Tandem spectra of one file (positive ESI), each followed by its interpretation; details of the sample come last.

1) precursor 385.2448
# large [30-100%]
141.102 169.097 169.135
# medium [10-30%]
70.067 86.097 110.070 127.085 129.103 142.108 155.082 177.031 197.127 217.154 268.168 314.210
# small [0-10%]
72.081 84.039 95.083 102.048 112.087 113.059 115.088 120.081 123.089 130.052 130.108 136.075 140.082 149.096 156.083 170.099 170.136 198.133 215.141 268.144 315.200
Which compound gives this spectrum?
Ion C18H33N4O5+, likely [M+H]+ of C18H32N4O5; structure open. Likely class: Polypeptides. A better scan would help confirm this. Retention time: 195 s.
Possible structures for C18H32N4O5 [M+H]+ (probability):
- CCC(C)C(NC(=O)C1CCCN1C(=O)CN)C(=O)NC(C(=O)O)C(C)C (in silico), p=0.12
- CC(C)CC(NC(=O)C1CCCN1C(=O)CN)C(=O)NC(C(=O)O)C(C)C (in silico), p=0.03
- none of these, p=0.85

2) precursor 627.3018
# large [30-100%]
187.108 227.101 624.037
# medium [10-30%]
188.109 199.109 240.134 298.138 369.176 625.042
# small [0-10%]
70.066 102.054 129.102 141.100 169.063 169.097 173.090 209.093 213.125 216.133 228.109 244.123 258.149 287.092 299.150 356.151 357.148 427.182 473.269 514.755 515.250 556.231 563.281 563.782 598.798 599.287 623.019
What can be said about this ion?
Fragments with one fitting formula: 169.097 C8H13N2O2+, 129.102 C6H13N2O+, 102.054 C4H8NO2+. Retention time: 184 s.

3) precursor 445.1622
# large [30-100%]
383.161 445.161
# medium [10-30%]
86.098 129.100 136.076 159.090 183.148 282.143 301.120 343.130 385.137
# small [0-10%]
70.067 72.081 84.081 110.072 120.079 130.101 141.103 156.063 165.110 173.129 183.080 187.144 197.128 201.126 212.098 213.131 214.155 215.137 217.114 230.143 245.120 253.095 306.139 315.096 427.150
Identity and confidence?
Fragments with one fitting formula: 173.129 C8H17N2O2+, 136.076 C8H10NO+, 84.081 C5H10N+. Commonly read as 136.076 (tyrosine immonium), 84.081 (lysine or pipecolate immonium), though other structures fit. Retention time: 196 s.

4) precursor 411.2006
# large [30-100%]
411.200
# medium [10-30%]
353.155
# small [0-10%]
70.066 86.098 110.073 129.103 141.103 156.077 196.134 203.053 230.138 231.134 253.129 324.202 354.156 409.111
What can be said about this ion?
Fragments with one fitting formula: 156.077 C6H10N3O2+, 141.103 C7H13N2O+, 129.103 C6H13N2O+. Retention time: 174 s.

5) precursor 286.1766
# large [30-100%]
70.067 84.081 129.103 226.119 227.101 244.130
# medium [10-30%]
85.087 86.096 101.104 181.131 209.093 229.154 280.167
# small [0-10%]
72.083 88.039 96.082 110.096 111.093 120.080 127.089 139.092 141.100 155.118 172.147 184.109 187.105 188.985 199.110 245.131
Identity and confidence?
Neutral losses: C3H6 to 244.130. Best ion formula, uncertain: C13H24N3O4+. This spectrum alone may not be enough to confirm it. Retention time: 177 s.
Possible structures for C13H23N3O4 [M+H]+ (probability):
- Gly-Ile-Pro, CCC(C)C(NC(=O)CN)C(=O)N1CCCC1C(=O)O, p=0.21
- none of these, p=0.79

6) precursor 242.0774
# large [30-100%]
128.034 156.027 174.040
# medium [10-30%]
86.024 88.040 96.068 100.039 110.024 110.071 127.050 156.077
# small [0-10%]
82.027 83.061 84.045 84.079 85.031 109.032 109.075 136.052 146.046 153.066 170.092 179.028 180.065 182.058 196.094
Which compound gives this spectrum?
Neutral losses: C3H2O3 to 156.077. Main product ions: 174.040 C6H8NO5+, 128.034 C5H6NO3+, 110.071 C5H8N3+, 110.024 C5H4NO2+. Ion C9H12N3O5+, likely [M+H]+ of C9H11N3O5; structure open. Likely class: Carboxylic acids and derivatives. Retention time: 28 s.

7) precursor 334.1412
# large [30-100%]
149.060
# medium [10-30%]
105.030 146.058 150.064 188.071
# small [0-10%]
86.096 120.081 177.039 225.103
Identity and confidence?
Fragments with one fitting formula: 120.081 C8H10N+, 86.096 C5H12N+. Retention time: 163 s.

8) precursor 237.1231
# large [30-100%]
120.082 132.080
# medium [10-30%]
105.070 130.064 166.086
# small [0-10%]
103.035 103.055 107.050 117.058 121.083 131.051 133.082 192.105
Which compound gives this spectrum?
Ion C12H17N2O3+, likely [M+H]+ of C12H16N2O3; structure open. A better scan would help confirm this. Retention time: 59 s.
Possible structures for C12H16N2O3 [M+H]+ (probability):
- Ala-phe, CC(N)C(=O)NC(Cc1ccccc1)C(=O)O, p=0.28
- beta-Ala-Phe, NCCC(=O)NC(Cc1ccccc1)C(=O)O, p=0.06
- none of these, p=0.66

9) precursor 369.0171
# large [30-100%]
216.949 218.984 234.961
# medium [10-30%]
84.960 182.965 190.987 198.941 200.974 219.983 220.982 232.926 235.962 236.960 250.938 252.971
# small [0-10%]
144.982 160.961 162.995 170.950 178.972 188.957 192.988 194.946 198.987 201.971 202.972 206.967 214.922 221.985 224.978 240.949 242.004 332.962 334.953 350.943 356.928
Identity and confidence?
Reads as inorganic or metal-containing ion. Retention time: 13 s.

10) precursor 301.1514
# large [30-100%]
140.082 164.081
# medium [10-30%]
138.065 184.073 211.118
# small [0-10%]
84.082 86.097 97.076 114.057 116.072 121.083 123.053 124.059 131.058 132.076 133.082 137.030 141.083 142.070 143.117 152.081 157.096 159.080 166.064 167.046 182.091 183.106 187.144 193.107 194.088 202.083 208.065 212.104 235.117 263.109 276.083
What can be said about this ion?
Main product ions: 184.073 C7H10N3O3+, 164.081 C8H10N3O+, 140.082 C6H10N3O+, 97.076 C5H9N2+. Best ion formula, uncertain: C12H21N4O5+. Retention time: 35 s.

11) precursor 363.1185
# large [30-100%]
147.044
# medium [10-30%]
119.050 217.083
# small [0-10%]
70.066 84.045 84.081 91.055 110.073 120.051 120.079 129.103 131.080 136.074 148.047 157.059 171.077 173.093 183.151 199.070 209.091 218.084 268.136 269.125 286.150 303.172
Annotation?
Ion C17H19N2O7+, likely [M+H]+ of C17H18N2O7; structure open. Retention time: 182 s.

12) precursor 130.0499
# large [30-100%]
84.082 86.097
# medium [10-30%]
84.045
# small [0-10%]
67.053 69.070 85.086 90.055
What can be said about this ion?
Neutral losses: CH2O2 to 84.045. Composition C5H8NO3+; not identified further. Some main peaks are unassigned, so the spectrum may be mixed. Retention time: 21 s.

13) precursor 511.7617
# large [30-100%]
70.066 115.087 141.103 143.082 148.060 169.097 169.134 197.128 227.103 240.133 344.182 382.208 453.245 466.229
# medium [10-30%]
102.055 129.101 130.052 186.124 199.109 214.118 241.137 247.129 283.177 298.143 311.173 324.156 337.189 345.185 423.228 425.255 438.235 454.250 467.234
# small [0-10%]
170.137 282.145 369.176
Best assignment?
Fragments with one fitting formula: 169.134 C9H17N2O+, 143.082 C6H11N2O2+, 141.103 C7H13N2O+. Retention time: 200 s.

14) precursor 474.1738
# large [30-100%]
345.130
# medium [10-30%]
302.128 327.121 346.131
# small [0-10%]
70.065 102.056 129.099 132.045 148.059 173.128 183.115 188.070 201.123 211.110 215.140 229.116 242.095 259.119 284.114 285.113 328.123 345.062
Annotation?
Neutral losses: C5H7NO3 to 345.130. Main product ions: 345.130 C15H17N6O4+, 327.121 C15H15N6O3+. Best ion formula, uncertain: C20H24N7O7+. Retention time: 60 s.
Possible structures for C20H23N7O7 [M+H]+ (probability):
- Folinic acid, Nc1nc(=O)c2c([nH]1)NCC(CNc1ccc(C(=O)NC(CCC(=O)O)C(=O)O)cc1)N2C=O, p=0.30
- 10-Formyltetrahydrofolate, Nc1nc2c(c(=O)[nH]1)NC(CN(C=O)c1ccc(C(=O)NC(CCC(=O)O)C(=O)O)cc1)CN2, p=0.07
- none of these, p=0.63

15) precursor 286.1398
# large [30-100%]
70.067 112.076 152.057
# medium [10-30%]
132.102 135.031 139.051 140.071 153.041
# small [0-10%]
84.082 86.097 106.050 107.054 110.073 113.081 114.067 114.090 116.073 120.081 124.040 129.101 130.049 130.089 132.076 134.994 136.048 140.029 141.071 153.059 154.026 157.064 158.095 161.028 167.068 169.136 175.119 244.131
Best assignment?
Best ion formula, uncertain: C12H20N3O5+. This ion alone may not settle the call. Retention time: 27 s.

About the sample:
Source given for the study: food metagenome
Instrument: maXis
Study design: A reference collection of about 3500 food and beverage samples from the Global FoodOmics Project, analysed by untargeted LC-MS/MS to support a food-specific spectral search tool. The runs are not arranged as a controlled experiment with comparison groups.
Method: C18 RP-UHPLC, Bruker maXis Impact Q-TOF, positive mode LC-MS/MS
Extract: ethanol
Material: food and beverage
Title: Global Foodomics dataset 3500
Keywords: food
